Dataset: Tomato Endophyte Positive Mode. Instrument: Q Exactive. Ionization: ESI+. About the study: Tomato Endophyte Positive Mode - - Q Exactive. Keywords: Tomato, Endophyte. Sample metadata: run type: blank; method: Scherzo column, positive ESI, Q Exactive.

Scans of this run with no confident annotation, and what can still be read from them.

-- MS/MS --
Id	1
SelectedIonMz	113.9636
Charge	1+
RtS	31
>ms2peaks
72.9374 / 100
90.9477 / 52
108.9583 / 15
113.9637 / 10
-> Reads as iron adduct ion (FeC2H4NO+). (p = 0.97)

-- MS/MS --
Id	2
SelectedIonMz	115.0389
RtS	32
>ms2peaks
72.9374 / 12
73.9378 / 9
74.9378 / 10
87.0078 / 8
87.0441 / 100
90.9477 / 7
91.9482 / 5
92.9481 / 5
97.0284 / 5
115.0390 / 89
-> C5H7O3+; most likely C5H6O3 as [M+H]+. No structure assigned. This scan alone may not settle the call. (p = 0.80).
Structure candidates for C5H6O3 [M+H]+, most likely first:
4-hydroxy-2,3-dihydropyran-6-one, O=C1C=C(O)CCO1, p=0.08
2,3-dihydro-1,4-dioxepin-5-one, O=C1C=COCCO1, p=0.04
CC1=C(O)C(=O)CO1, p=0.04
none of these, p=0.84
Peak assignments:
115.0390 precursor
97.0284 C5H5O2+ loss of H2O
87.0441 C4H7O2+ loss of CO
87.0078 C3H3O3+ loss of C2H4

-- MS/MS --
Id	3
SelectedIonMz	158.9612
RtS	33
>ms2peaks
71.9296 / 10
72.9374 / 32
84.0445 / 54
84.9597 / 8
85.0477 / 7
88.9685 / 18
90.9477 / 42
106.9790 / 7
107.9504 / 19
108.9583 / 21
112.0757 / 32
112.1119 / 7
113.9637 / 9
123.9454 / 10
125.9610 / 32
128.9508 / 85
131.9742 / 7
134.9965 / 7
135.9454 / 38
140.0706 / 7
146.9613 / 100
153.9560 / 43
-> Likely inorganic or metal-containing ion. (p = 0.80)

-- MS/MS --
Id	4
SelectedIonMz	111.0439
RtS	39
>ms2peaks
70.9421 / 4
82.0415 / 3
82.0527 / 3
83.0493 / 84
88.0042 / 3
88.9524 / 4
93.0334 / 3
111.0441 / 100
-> C6H7O2+; most likely C6H6O2 as [M+H]+. No structure assigned. (p = 0.82).
Structure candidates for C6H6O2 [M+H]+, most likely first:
Hydroquinone, Oc1ccc(O)cc1, p=0.09
Resorcinol, Oc1cccc(O)c1, p=0.06
Catechol, Oc1ccccc1O, p=0.06
5-Methylfurfural, Cc1ccc(C=O)o1, p=0.04
none of these, p=0.75
Peak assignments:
111.0441 precursor
93.0334 C6H5O+ loss of H2O
83.0493 C5H7O+ loss of CO

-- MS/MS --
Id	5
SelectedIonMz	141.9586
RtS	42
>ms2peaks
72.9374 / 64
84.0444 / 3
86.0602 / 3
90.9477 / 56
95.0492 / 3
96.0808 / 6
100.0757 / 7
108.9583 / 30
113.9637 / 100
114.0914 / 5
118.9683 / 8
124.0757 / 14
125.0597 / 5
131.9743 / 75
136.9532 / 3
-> Likely inorganic or metal-containing ion. (p = 0.80)

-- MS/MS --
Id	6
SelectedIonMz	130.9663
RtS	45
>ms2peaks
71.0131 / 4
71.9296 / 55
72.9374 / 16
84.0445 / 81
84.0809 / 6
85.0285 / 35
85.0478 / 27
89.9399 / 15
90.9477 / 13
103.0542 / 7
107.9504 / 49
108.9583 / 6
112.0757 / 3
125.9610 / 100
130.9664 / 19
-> Reads as iron adduct ion (FeC2H5NO2+). (p = 0.97)

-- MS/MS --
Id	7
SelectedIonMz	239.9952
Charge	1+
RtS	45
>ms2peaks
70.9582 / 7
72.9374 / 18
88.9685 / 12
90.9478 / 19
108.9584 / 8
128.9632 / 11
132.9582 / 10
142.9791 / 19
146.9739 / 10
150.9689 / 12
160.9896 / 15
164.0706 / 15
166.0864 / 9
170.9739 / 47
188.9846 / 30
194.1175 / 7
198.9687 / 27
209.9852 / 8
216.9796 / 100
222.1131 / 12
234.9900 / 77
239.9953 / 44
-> Likely inorganic or metal-containing ion. (p = 0.80)

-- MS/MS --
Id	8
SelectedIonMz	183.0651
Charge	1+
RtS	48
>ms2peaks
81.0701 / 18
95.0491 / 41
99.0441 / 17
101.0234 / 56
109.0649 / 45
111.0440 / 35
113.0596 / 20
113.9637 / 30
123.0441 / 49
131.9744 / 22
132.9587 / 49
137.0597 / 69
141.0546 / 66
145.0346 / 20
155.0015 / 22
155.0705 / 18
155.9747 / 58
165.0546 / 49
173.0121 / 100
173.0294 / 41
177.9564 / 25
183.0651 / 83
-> Composition C9H11O4+; not identified further. (p = 0.99).
Peak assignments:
183.0651 precursor
165.0546 C9H9O3+ loss of H2O
155.0705 C8H11O3+ loss of CO
141.0546 C7H9O3+ loss of C2H2O
137.0597 C8H9O2+ loss of CH2O2
123.0441 C7H7O2+ loss of C2H4O2
113.0596 C6H9O2+ loss of C3H2O2
111.0440 C6H7O2+ loss of C3H4O2
109.0649 C7H9O+ loss of C2H2O3
101.0234 C4H5O3+ loss of C5H6O
99.0441 C5H7O2+ loss of C4H4O2
95.0491 C6H7O+ loss of C3H4O3
81.0701 C6H9+

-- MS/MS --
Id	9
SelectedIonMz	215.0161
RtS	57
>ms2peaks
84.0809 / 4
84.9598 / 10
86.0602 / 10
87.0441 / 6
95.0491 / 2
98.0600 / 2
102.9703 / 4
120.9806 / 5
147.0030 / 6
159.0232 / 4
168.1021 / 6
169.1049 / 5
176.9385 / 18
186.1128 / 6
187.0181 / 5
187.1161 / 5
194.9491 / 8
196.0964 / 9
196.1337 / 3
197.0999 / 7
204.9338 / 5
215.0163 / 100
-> Likely inorganic or metal-containing ion. This scan alone may not settle the call. (p = 0.78)

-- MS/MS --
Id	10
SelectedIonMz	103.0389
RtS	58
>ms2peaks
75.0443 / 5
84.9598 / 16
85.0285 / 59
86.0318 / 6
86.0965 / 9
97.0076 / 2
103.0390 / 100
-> Neutral losses: H2O to 85.0285. Small ions: 85.0285 C4H5O2+, 75.0443 C3H7O2+.

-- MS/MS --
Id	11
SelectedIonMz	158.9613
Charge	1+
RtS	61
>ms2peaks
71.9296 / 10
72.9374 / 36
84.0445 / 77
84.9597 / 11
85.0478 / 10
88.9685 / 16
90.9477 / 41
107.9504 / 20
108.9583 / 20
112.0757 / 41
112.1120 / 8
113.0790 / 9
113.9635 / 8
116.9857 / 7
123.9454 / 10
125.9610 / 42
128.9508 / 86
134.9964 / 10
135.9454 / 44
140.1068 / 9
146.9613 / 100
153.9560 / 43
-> Likely inorganic or metal-containing ion. (p = 0.80)

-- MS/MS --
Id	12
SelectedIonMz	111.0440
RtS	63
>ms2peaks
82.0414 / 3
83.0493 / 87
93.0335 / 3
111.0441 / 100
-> C6H7O2+; most likely C6H6O2 as [M+H]+. No structure assigned. (p = 0.82).
Structure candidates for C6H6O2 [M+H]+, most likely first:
Hydroquinone, Oc1ccc(O)cc1, p=0.09
Resorcinol, Oc1cccc(O)c1, p=0.06
Catechol, Oc1ccccc1O, p=0.06
5-Methylfurfural, Cc1ccc(C=O)o1, p=0.04
none of these, p=0.75
Peak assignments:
111.0441 precursor
83.0493 C5H7O+ loss of CO

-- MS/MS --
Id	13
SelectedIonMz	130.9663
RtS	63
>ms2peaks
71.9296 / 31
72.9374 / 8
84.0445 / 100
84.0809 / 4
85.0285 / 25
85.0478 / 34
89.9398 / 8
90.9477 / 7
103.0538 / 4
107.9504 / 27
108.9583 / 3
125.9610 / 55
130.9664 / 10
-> Reads as iron adduct ion (FeC2H5NO2+). (p = 0.97)

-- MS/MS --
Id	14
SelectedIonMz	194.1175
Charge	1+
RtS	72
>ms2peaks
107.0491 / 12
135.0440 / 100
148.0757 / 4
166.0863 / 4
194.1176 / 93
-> Tentatively (4-carboxyphenyl)methyl-trimethylazanium, C[N+](C)(C)Cc1ccc(C(=O)O)cc1 or a related isomer (C11H16NO2, [M]+). (p = 0.51).
Structure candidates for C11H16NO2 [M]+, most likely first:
(4-carboxyphenyl)methyl-trimethylazanium, C[N+](C)(C)Cc1ccc(C(=O)O)cc1, p=0.33
(3-carboxyphenyl)methyl-trimethylazanium, C[N+](C)(C)Cc1cccc(C(=O)O)c1, p=0.06
none of these, p=0.61
Peak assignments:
194.1176 precursor
166.0863 C9H12NO2+ loss of C2H4
135.0440 C8H7O2+ loss of C3H9N
107.0491 C7H7O+ loss of C4H9NO

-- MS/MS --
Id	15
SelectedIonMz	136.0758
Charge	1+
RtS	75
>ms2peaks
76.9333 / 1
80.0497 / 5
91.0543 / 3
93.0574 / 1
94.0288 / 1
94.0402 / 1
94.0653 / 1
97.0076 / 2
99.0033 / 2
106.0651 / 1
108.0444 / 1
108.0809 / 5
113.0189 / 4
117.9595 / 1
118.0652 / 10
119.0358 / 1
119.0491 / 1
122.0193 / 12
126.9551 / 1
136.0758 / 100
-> Composition C8H10NO+; not identified further. (p = 1.00).
Peak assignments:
136.0758 precursor
119.0491 C8H7O+ loss of NH3
118.0652 C8H8N+ loss of H2O
108.0809 C7H10N+ loss of CO
108.0444 C6H6NO+ loss of C2H4
106.0651 C7H8N+ loss of CH2O
94.0653 C6H8N+ loss of C2H2O
94.0288 C5H4NO+ loss of C3H6
91.0543 C7H7+ loss of CH3NO
80.0497 C5H6N+ loss of C3H4O
